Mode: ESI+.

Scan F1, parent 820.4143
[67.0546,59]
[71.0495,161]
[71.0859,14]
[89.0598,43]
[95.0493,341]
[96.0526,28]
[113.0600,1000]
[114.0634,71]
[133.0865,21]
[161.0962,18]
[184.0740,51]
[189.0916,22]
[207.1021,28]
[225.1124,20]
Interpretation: Small ions: 113.0600 C6H9O2+, 95.0493 C6H7O+, 71.0495 C4H7O+, 67.0546 C5H7+. Elutes at 322 s.

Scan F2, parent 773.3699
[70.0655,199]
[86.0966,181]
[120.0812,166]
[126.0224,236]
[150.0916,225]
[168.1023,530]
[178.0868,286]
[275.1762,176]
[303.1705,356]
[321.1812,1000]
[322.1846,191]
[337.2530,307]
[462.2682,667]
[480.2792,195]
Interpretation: Small ions: 150.0916 C9H12NO+, 120.0812 C8H10N+, 86.0966 C5H12N+, 70.0655 C4H8N+. Possible markers: 120.0812 (phenylalanine immonium), 70.0655 (proline immonium). Elutes at 183 s.

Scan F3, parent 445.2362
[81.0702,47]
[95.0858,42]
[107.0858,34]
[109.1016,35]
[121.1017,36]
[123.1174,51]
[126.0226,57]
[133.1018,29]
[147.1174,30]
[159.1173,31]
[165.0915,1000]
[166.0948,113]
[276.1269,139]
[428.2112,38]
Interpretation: Small ions: 123.1174 C9H15+. Formula candidates: C21H37N2O6S+, score 0.47. Elutes at 208 s.

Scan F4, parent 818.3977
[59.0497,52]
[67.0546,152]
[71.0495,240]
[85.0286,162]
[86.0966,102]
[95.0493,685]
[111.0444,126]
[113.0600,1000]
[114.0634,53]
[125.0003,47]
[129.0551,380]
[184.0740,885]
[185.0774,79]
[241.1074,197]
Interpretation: Small ions: 129.0551 C6H9O3+, 113.0600 C6H9O2+, 111.0444 C6H7O2+, 95.0493 C6H7O+, 86.0966 C5H12N+, 85.0286 C4H5O2+, 71.0495 C4H7O+, 67.0546 C5H7+, 59.0497 C3H7O+. Elutes at 332 s.

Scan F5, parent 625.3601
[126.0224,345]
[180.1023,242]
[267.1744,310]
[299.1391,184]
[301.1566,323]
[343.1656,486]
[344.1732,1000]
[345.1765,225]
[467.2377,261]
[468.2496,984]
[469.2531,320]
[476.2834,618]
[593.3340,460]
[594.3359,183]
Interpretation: Ion C34H49N4O7+, likely [M+H]+ of C34H48N4O7; structure open. Class: Tetrapyrroles and derivatives. Elutes at 193 s.
Peak assignments: 180.1023: C10H14NO2+ | 267.1744: C19H23O+ | 299.1391: C17H19N2O3+ | 301.1566: C17H21N2O3+ | 343.1656: C19H23N2O4+ | 344.1732: C19H24N2O4+• | 468.2496: C26H34N3O5+ | 476.2834: C33H36N2O+• | 593.3340: C33H45N4O6+ (loss of CH4O)

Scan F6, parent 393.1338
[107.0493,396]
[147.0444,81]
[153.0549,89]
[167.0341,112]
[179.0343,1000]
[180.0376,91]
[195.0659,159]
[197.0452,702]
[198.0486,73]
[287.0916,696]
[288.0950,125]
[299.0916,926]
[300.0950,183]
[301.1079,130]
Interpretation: Tentatively methylphelligrin A, COc1cc2c(c(O)c1Cc1ccccc1O)C(=O)CC(c1ccc(O)cc1)O2 or a related isomer (C23H20O6, [M+H]+). Class: Diarylheptanoids. Elutes at 290 s.
Peak assignments: 107.0493: C7H7O+ | 147.0444: C9H7O2+ | 153.0549: C8H9O3+ | 167.0341: C8H7O4+ | 179.0343: C9H7O4+ | 195.0659: C10H11O4+ | 197.0452: C9H9O5+ | 287.0916: C16H15O5+ | 299.0916: C17H15O5+ (loss of C6H6O) | 301.1079: C17H17O5+ (loss of C6H4O)
Chance of each structure for C23H20O6 [M+H]+: COc1cc(O)c(Cc2ccccc2O)c(O)c1C(=O)C=Cc1ccc(O)cc1 17% | methylphelligrin A, COc1cc2c(c(O)c1Cc1ccccc1O)C(=O)CC(c1ccc(O)cc1)O2 14% | Methylphelligrin B, COc1cc(O)c2c(c1Cc1ccccc1O)OC(c1ccc(O)cc1)CC2=O 11% | COc1cc(O)c(Cc2ccccc2O)c2c1C(=O)CC(c1ccc(O)cc1)O2 (in silico) 10% | none of these 48%

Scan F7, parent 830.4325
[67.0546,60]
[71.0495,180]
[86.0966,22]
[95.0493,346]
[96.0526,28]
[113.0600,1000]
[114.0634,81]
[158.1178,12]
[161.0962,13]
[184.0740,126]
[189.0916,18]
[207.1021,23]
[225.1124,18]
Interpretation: Small ions: 113.0600 C6H9O2+, 95.0493 C6H7O+, 71.0495 C4H7O+, 67.0546 C5H7+. Elutes at 336 s.

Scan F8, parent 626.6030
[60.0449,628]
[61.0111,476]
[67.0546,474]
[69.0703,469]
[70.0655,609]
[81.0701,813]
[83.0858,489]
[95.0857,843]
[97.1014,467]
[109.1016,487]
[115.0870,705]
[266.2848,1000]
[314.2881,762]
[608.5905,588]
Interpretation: Small ions: 115.0870 C5H11N2O+, 109.1016 C8H13+, 97.1014 C7H13+, 95.0857 C7H11+, 83.0858 C6H11+, 81.0701 C6H9+, 70.0655 C4H8N+, 69.0703 C5H9+, 67.0546 C5H7+, 60.0449 C2H6NO+. Possible markers: 70.0655 (proline immonium). Elutes at 360 s.

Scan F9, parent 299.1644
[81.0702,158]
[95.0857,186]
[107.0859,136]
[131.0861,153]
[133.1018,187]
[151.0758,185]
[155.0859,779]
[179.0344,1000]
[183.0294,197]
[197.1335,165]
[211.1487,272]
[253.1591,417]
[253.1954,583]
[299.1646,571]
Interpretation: Ion formula C19H23O3+; adduct and structure open. Elutes at 239 s.
Peak assignments: 81.0702: C6H9+ | 95.0857: C7H11+ | 107.0859: C8H11+ | 131.0861: C10H11+ | 133.1018: C10H13+ | 151.0758: C9H11O2+ | 155.0859: C12H11+ | 197.1335: C15H17+ | 211.1487: C16H19+ (loss of C3H4O3) | 253.1591: C18H21O+ (loss of CH2O2) | 299.1646: C19H23O3+ (precursor)

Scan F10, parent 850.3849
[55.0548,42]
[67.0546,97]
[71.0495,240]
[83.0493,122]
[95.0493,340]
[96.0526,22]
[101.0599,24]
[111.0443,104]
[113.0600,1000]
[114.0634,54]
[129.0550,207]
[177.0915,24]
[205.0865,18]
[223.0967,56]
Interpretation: Small ions: 129.0550 C6H9O3+, 113.0600 C6H9O2+, 111.0443 C6H7O2+, 95.0493 C6H7O+, 83.0493 C5H7O+, 71.0495 C4H7O+, 67.0546 C5H7+. Elutes at 290 s.

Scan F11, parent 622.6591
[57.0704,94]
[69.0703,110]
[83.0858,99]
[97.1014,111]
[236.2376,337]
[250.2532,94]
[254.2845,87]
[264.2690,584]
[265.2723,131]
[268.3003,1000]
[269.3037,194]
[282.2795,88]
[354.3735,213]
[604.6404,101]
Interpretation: Small ions: 97.1014 C7H13+, 83.0858 C6H11+, 69.0703 C5H9+, 57.0704 C4H9+. Elutes at 354 s.

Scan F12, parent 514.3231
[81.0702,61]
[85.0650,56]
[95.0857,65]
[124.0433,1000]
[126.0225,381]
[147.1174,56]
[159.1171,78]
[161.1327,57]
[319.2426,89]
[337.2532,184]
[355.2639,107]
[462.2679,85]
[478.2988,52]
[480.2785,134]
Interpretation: Best ion formula, uncertain: C27H48NO6S+. Elutes at 217 s.
Peak assignments: 81.0702: C6H9+ | 85.0650: C5H9O+ | 95.0857: C7H11+ | 124.0433: C3H10NO2S+ | 126.0225: C2H8NO3S+ | 147.1174: C11H15+ | 159.1171: C12H15+ | 161.1327: C12H17+ | 319.2426: C24H31+ | 337.2532: C24H33O+ | 355.2639: C24H35O2+ | 462.2679: C26H40NO4S+ (loss of CH8O2) | 478.2988: C27H44NO4S+ (loss of 2 H2O) | 480.2785: C26H42NO5S+ (loss of CH6O)
Chance of each structure for C27H47NO6S [M+H]+: CC(CCC(=O)NCCS(C)(=O)=O)C1CCC2C3C(O)C(O)C4CC(O)CCC4(C)C3CCC12C (in silico) 12% | none of these 88%

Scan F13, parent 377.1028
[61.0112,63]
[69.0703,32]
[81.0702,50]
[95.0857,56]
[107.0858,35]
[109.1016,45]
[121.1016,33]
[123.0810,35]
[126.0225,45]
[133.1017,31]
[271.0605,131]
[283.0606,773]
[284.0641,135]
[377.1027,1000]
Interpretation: Best ion formula, uncertain: C22H17O6+. Elutes at 246 s.
Peak assignments: 81.0702: C6H9+ | 271.0605: C15H11O5+ | 283.0606: C16H11O5+ (loss of C6H6O) | 377.1027: C22H17O6+ (precursor)

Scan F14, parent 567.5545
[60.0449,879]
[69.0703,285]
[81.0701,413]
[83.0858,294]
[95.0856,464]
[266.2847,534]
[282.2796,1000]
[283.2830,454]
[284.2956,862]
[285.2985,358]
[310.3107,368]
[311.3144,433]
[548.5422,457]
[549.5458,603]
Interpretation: Likely the lipid Cer 36:1;O2 (C36H71NO3, [M+H]+). What was isolated is the M+1 isotope of that ion. Elutes at 360 s.

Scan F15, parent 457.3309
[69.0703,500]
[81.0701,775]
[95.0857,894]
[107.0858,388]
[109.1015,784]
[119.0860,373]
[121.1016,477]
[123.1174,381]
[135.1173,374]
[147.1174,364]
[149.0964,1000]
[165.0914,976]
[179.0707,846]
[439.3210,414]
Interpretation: Ion formula C29H45O4+; adduct and structure open. This scan alone may not settle the call. Elutes at 306 s.
Peak assignments: 69.0703: C5H9+ | 81.0701: C6H9+ | 95.0857: C7H11+ | 107.0858: C8H11+ | 109.1015: C8H13+ | 119.0860: C9H11+ | 121.1016: C9H13+ | 123.1174: C9H15+ | 135.1173: C10H15+ | 147.1174: C11H15+ | 149.0964: C10H13O+ | 165.0914: C10H13O2+ | 179.0707: C10H11O3+ | 439.3210: C29H43O3+ (loss of H2O)

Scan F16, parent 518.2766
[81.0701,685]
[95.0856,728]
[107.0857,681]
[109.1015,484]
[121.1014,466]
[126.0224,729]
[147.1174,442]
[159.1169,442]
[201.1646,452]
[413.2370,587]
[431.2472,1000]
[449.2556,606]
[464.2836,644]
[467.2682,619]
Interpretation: Small ions: 159.1169 C12H15+, 147.1174 C11H15+, 121.1014 C9H13+, 109.1015 C8H13+, 107.0857 C8H11+, 95.0856 C7H11+, 81.0701 C6H9+. Elutes at 271 s.

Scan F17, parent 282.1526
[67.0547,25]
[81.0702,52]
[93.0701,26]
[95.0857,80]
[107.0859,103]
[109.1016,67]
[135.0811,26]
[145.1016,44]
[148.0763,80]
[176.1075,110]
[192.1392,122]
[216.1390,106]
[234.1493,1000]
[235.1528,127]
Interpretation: Best ion formula, uncertain: C15H24NO2S+. Elutes at 197 s.
Peak assignments: 81.0702: C6H9+ | 95.0857: C7H11+ | 107.0859: C8H11+ | 109.1016: C8H13+ | 145.1016: C11H13+ | 148.0763: C9H10NO+ | 176.1075: C11H14NO+ | 192.1392: C12H18NO+ (loss of C3H6OS) | 216.1390: C14H18NO+ (loss of CH6OS) | 234.1493: C14H20NO2+ (loss of CH4S)

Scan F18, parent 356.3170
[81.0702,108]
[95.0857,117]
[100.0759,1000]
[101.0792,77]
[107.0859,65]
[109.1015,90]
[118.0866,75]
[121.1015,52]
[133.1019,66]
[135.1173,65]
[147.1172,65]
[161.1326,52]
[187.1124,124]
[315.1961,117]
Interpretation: Tentatively N-Palmitoyl valine, CCCCCCCCCCCCCCCC(=O)NC(C(=O)O)C(C)C or a related isomer (C21H41NO3, [M+H]+). Elutes at 334 s.
Peak assignments: 81.0702: C6H9+ | 95.0857: C7H11+ | 100.0759: C5H10NO+ | 107.0859: C8H11+ | 109.1015: C8H13+ | 118.0866: C5H12NO2+ | 121.1015: C9H13+ | 133.1019: C10H13+ | 135.1173: C10H15+ | 147.1172: C11H15+ | 161.1326: C12H17+
Chance of each structure for C21H41NO3 [M+H]+: N-Palmitoyl valine, CCCCCCCCCCCCCCCC(=O)NC(C(=O)O)C(C)C 56% | none of these 44%

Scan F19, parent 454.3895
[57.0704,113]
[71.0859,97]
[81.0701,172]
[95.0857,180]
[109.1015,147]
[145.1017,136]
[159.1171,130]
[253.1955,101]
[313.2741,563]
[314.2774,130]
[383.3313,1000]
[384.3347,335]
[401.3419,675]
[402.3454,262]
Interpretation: Tentatively 5beta-cholestane-3alpha,7alpha,12alpha,26-tetrol, CC(CO)CCCC(C)C1CCC2C3C(O)CC4CC(O)CCC4(C)C3CC(O)C12C or a related isomer (C27H48O4, [M+NH4]+). Class: Steroids and steroid derivatives. Elutes at 303 s.
Peak assignments: 57.0704: C4H9+ | 71.0859: C5H11+ | 81.0701: C6H9+ | 95.0857: C7H11+ | 109.1015: C8H13+ | 145.1017: C11H13+ | 159.1171: C12H15+ | 313.2741: C19H37O3+ | 383.3313: C27H43O+ (loss of H9NO3) | 401.3419: C27H45O2+ (loss of 2 H2O + NH3)
Chance of each structure for C27H48O4 [M+NH4]+: 5beta-cholestane-3alpha,7alpha,12alpha,26-tetrol, CC(CO)CCCC(C)C1CCC2C3C(O)CC4CC(O)CCC4(C)C3CC(O)C12C 11% | none of these 89%

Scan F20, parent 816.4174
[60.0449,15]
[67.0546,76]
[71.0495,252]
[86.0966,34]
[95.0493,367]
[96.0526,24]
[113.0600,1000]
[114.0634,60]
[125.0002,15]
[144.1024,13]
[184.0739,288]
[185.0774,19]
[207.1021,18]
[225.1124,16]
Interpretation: Small ions: 113.0600 C6H9O2+, 95.0493 C6H7O+, 71.0495 C4H7O+, 67.0546 C5H7+. Elutes at 336 s.

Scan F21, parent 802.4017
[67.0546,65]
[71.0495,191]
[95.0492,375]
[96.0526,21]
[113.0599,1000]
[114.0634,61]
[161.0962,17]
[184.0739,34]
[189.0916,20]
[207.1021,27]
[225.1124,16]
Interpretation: Small ions: 113.0599 C6H9O2+, 95.0492 C6H7O+, 71.0495 C4H7O+, 67.0546 C5H7+. Elutes at 343 s.

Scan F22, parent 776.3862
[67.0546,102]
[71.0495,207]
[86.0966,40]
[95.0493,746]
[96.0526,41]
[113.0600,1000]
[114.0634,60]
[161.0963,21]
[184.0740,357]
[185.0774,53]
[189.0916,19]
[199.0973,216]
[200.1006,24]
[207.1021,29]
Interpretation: Small ions: 113.0600 C6H9O2+, 95.0493 C6H7O+, 71.0495 C4H7O+, 67.0546 C5H7+. Elutes at 333 s.

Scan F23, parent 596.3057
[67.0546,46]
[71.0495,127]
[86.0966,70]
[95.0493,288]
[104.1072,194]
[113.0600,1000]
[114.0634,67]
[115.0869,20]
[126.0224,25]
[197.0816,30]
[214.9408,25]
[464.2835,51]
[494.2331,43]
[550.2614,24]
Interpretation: Small ions: 113.0600 C6H9O2+, 104.1072 C5H14NO+, 95.0493 C6H7O+, 86.0966 C5H12N+, 71.0495 C4H7O+. Possible markers: 104.1072 (choline). Elutes at 307 s.

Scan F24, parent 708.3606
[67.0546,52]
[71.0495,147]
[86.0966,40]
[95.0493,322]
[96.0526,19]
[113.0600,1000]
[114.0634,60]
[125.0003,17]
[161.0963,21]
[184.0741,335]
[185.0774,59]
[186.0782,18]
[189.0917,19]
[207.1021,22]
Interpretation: Small ions: 113.0600 C6H9O2+, 95.0493 C6H7O+, 71.0495 C4H7O+, 67.0546 C5H7+. Elutes at 316 s.

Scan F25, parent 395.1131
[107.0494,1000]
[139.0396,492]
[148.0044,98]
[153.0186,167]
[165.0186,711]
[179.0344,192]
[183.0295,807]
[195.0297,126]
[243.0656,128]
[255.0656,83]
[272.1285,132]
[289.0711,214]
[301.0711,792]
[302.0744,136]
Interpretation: Ion C22H19O7+, likely [M+H]+ of C22H18O7; structure open. Class: Diarylheptanoids. Elutes at 236 s.
Peak assignments: 107.0494: C7H7O+ | 139.0396: C7H7O3+ | 153.0186: C7H5O4+ | 165.0186: C8H5O4+ | 179.0344: C9H7O4+ | 183.0295: C8H7O5+ | 195.0297: C9H7O5+ | 243.0656: C14H11O4+ | 255.0656: C15H11O4+ | 289.0711: C15H13O6+ | 301.0711: C16H13O6+ (loss of C6H6O)
Chance of each structure for C22H18O7 [M+H]+: O=C1c2c(O)cc(O)c(Cc3ccccc3O)c2OC(c2ccc(O)cc2)C1O (in silico) 11% | Gericudranin E, O=C1c2c(cc(O)c(Cc3ccc(O)cc3)c2O)OC(c2ccc(O)cc2)C1O 4% | O=C1c2c(cc(O)c(Cc3ccccc3O)c2O)OC(c2ccc(O)cc2)C1O (in silico) 3% | none of these 82%

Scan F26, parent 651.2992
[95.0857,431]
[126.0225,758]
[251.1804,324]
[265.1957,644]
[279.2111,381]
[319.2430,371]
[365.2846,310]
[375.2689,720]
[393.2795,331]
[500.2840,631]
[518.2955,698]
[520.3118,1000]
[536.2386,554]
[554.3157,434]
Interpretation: Small ions: 95.0857 C7H11+. Elutes at 205 s.

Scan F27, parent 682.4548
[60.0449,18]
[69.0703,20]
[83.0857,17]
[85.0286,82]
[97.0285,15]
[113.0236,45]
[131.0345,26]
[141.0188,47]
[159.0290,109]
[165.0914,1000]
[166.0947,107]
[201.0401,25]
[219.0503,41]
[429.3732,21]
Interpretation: Ion C37H64NO10+, likely [M+NH4]+ of C37H60O10; structure open. Class: Prenol lipids. Elutes at 335 s.
Peak assignments: 85.0286: C4H5O2+ | 113.0236: C5H5O3+ | 141.0188: C6H5O4+ | 159.0290: C6H7O5+ | 165.0914: C10H13O2+ | 219.0503: C8H11O7+

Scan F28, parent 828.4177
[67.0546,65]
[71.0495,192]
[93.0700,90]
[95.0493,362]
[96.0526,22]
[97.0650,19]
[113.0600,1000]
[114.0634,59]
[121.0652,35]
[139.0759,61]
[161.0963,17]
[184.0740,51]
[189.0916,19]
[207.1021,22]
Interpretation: Small ions: 139.0759 C8H11O2+, 113.0600 C6H9O2+, 95.0493 C6H7O+, 93.0700 C7H9+, 71.0495 C4H7O+, 67.0546 C5H7+. Elutes at 337 s.

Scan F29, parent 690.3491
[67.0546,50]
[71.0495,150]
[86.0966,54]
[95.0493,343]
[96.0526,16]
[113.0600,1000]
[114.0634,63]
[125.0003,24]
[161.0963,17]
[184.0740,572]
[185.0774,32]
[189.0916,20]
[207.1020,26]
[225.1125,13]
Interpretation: Formula candidates: C36H52NO12+, score 0.57. Under C36H52NO12+: main product ions: 113.0600 C6H9O2+, 95.0493 C6H7O+, 71.0495 C4H7O+, 67.0546 C5H7+. Elutes at 334 s.

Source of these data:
Source: Mus musculus
Instrument: Q Exactive
Material: feces
Study: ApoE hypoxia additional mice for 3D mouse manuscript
Tags: bile acids, murine
